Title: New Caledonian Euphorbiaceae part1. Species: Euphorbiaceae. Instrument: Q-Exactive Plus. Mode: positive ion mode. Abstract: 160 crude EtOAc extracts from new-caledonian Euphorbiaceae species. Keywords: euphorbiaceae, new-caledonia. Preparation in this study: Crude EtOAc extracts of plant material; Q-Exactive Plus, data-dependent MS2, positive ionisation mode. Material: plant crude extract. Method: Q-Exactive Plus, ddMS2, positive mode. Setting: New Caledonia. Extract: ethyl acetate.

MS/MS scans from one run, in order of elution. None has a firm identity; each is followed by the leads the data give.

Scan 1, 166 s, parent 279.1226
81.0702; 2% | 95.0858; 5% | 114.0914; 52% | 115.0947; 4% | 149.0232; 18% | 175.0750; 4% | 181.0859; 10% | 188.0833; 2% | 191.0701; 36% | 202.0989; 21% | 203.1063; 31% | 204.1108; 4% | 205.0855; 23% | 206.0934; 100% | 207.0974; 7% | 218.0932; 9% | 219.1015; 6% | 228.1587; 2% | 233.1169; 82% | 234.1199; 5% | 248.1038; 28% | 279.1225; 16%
Small ions: 114.0914 C6H12NO+. No confident formula. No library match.

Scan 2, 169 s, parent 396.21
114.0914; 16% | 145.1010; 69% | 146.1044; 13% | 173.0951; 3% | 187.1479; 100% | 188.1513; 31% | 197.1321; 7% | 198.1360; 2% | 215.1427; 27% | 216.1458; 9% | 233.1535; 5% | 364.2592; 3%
Composition C21H31O7+; not identified further. What was isolated is the M+1 isotope of that ion. (p = 0.92)

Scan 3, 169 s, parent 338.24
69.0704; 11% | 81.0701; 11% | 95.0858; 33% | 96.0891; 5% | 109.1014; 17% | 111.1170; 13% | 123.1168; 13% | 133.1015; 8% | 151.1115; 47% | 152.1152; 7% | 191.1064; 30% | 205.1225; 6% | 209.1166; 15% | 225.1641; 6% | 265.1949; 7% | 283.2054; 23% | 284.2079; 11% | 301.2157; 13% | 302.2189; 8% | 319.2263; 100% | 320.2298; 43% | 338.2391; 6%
C20H33O4+; most likely C20H32O4 as [M+H]+. No structure assigned. What was isolated is the M+1 isotope of that ion. (p = 0.78)

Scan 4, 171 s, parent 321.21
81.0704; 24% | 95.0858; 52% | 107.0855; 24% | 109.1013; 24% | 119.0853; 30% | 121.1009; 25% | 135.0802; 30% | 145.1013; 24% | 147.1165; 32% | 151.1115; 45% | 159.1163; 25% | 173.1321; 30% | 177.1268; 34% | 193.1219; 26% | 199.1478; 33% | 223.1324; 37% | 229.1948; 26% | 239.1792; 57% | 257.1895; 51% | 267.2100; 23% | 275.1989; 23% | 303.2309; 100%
Small ions: 173.1321 C13H17+, 145.1013 C11H13+, 119.0853 C9H11+, 109.1013 C8H13+, 107.0855 C8H11+, 95.0858 C7H11+, 81.0704 C6H9+. No confident formula. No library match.

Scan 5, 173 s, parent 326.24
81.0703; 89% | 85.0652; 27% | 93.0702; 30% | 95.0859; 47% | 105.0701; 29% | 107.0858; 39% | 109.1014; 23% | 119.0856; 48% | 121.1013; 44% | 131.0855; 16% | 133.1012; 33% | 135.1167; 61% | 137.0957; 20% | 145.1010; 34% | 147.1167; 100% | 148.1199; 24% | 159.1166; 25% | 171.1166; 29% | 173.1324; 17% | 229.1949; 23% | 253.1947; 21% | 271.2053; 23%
C19H33O4+; most likely C19H32O4 as [M+H]+. No structure assigned. What was isolated is the M+1 isotope of that ion. (p = 0.70)

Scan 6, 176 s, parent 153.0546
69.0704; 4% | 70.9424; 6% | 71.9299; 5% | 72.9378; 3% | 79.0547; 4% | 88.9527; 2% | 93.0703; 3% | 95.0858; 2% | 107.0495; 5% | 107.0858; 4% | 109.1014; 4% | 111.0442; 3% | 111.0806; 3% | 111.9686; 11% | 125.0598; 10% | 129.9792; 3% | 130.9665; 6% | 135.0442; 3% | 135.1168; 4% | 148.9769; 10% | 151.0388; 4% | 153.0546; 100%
Small ions: 125.0598 C7H9O2+, 111.0442 C6H7O2+, 107.0495 C7H7O+, 93.0703 C7H9+, 79.0547 C6H7+, 69.0704 C5H9+. No confident formula. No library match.

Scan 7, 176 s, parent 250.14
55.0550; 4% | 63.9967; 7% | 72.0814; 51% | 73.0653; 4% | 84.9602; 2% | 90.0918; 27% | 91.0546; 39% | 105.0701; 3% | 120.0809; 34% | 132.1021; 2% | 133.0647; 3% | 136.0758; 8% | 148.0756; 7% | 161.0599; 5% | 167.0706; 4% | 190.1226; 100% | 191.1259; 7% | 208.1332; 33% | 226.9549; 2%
Small ions: 90.0918 C4H12NO+, 72.0814 C4H10N+. No confident formula. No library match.

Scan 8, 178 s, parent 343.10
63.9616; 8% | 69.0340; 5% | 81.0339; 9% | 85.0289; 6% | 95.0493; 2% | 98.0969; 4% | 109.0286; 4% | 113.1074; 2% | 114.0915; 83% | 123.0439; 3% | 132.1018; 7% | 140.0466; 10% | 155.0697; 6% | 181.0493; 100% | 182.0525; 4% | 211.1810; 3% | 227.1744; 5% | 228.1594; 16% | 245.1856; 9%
Small ions: 132.1018 C6H14NO2+, 114.0915 C6H12NO+, 85.0289 C4H5O2+, 81.0339 C5H5O+. No confident formula. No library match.

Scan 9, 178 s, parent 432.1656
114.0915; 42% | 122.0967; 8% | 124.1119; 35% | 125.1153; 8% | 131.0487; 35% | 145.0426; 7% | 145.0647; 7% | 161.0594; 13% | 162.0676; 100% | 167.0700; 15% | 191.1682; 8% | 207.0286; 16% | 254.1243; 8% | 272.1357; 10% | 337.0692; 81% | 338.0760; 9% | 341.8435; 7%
Small ions: 124.1119 C8H14N+, 122.0967 C8H12N+, 114.0915 C6H12NO+. No confident formula. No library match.

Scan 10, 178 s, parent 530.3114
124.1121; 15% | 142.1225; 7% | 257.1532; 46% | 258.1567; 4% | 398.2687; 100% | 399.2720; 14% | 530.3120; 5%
Small ions: 142.1225 C8H16NO+, 124.1121 C8H14N+. No confident formula. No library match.

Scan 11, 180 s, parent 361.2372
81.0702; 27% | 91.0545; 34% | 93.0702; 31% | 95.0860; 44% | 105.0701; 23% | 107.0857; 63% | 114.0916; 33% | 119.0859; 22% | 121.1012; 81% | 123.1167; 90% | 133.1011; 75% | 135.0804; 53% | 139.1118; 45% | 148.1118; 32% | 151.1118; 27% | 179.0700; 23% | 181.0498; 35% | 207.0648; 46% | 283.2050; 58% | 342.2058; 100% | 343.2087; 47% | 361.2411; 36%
Small ions: 151.1118 C10H15O+, 148.1118 C10H14N+, 139.1118 C9H15O+, 135.0804 C9H11O+, 119.0859 C9H11+, 114.0916 C6H12NO+, 107.0857 C8H11+, 105.0701 C8H9+, 95.0860 C7H11+, 93.0702 C7H9+, 91.0545 C7H7+, 81.0702 C6H9+. Commonly read as 91.0545 (benzyl or tropylium), though other structures fit. No confident formula. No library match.

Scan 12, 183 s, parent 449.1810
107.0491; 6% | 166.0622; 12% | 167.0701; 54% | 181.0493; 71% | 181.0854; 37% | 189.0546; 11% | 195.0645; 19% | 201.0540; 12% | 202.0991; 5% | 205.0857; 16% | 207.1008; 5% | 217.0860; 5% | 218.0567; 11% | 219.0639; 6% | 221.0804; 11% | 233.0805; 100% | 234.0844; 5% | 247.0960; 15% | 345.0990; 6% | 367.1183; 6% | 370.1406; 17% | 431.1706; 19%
Small ions: 107.0491 C7H7O+. No confident formula. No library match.

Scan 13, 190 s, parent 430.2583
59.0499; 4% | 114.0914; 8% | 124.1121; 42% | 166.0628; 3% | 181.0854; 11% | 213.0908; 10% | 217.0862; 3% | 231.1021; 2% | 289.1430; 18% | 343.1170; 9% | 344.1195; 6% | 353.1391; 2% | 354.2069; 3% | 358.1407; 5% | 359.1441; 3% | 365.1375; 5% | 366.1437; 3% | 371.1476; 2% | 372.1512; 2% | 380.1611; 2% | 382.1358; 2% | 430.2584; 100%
Small ions: 124.1121 C8H14N+, 114.0914 C6H12NO+. No confident formula. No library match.

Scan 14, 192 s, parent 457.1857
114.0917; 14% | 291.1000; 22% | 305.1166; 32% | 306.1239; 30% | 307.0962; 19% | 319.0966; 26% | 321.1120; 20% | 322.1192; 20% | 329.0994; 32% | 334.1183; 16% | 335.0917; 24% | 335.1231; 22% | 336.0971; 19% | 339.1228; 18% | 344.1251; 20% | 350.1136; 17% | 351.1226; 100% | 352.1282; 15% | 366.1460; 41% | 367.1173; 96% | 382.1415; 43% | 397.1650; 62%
Small ions: 114.0917 C6H12NO+. No confident formula. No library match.

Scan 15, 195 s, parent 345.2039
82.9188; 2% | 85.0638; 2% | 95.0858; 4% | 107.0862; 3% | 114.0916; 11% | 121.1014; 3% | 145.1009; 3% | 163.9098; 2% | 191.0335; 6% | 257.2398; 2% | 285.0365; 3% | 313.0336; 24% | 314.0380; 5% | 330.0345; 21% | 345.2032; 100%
Small ions: 145.1009 C11H13+, 114.0916 C6H12NO+, 107.0862 C8H11+, 95.0858 C7H11+. No confident formula. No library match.

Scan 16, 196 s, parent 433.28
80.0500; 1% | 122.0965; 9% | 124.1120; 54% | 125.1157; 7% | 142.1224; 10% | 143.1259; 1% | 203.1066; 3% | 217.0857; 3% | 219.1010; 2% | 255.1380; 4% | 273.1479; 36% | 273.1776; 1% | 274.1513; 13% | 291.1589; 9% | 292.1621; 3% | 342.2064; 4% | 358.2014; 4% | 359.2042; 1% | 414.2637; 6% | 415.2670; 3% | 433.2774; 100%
Small ions: 142.1224 C8H16NO+, 124.1120 C8H14N+, 122.0965 C8H12N+. No confident formula. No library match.

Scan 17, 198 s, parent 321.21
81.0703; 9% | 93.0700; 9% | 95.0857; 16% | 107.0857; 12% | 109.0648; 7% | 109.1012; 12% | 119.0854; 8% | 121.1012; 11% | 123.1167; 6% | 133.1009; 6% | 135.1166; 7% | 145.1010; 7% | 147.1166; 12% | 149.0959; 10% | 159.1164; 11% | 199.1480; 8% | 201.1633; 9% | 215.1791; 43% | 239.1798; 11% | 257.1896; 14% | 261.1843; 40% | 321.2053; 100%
Small ions: 159.1164 C12H15+, 145.1010 C11H13+, 119.0854 C9H11+, 109.1012 C8H13+, 109.0648 C7H9O+, 107.0857 C8H11+, 95.0857 C7H11+, 93.0700 C7H9+, 81.0703 C6H9+. No confident formula. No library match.

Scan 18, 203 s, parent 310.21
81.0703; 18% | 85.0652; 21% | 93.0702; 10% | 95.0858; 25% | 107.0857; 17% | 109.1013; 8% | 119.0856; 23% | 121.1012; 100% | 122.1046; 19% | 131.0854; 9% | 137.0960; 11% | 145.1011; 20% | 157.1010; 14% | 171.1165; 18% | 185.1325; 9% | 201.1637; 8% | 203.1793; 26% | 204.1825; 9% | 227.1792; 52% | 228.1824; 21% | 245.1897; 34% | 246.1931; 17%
Small ions: 109.1013 C8H13+, 107.0857 C8H11+, 95.0858 C7H11+, 93.0702 C7H9+, 85.0652 C5H9O+, 81.0703 C6H9+. No confident formula. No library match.

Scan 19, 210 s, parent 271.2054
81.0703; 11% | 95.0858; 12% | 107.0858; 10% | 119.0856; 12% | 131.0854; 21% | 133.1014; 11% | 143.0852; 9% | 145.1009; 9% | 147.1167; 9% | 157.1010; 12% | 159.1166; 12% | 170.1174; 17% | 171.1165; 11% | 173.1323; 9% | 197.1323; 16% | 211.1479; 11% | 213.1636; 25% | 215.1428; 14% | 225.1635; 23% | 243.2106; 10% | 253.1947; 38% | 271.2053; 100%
Small ions: 173.1323 C13H17+, 171.1165 C13H15+, 159.1166 C12H15+, 157.1010 C12H13+, 145.1009 C11H13+, 143.0852 C11H11+, 131.0854 C10H11+, 119.0856 C9H11+, 107.0858 C8H11+, 95.0858 C7H11+, 81.0703 C6H9+. No confident formula. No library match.

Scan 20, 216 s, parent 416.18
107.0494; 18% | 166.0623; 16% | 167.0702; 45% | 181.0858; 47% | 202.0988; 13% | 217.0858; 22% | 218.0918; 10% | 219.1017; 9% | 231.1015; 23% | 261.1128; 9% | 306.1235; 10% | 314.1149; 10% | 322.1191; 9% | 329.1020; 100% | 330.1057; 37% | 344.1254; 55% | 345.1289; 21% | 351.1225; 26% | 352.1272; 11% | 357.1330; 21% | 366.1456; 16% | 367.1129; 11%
Best ion formula, uncertain: C23H27O7+. What was isolated is the M+1 isotope of that ion. (p = 0.74)

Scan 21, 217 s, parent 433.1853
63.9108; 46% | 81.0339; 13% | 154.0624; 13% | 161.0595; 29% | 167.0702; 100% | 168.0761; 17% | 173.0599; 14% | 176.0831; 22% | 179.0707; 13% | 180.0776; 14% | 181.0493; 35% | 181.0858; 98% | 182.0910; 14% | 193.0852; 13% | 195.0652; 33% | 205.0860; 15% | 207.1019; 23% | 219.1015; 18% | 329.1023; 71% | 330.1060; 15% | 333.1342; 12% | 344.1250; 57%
Small ions: 81.0339 C5H5O+. No confident formula. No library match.

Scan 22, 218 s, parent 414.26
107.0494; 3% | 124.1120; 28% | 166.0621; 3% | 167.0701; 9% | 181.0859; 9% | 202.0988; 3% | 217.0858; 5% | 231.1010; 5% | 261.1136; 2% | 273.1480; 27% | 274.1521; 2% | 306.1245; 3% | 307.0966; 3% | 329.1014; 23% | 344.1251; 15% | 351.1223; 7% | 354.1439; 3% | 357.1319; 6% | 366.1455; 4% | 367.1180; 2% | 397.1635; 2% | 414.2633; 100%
Small ions: 124.1120 C8H14N+, 107.0494 C7H7O+. No confident formula. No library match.
